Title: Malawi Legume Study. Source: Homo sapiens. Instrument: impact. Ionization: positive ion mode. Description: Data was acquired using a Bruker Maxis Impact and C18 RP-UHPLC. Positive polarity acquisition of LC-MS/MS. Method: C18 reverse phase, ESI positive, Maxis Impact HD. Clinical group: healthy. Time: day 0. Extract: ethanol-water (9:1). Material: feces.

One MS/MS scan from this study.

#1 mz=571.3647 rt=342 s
**+++ [>30%]** 142.942	433.311 [C30H41O2+ (loss of C4H10O5)]	451.323 [C30H43O3+ (loss of C4H8O4)]	452.326
**++ [5-30%]** 109.104	157.107	201.094	405.317 [C29H41O+ (loss of C5H10O6)]	423.322	527.279
-> Ion formula probably C34H51O7+. (p = 0.89).
Possible structures for C34H50O7 [M+H]+ (probability): Tyromycic acid b, CC(=O)OC1C2=C(CCC3C(C)(C)C(=O)CCC23C)C2(C)CCC(C(C)CCC=C(C)C(=O)O)C2(C)C1OC(C)=O (0.13); 3alpha,22-diacetoxy-7-oxolanosta-8,24-dien-26-oic acid, CC(=O)OC(CC=C(C)C(=O)O)C(C)C1CCC2(C)C3=C(CCC12C)C1(C)CCC(OC(C)=O)C(C)(C)C1CC3=O (0.11); other (0.76)
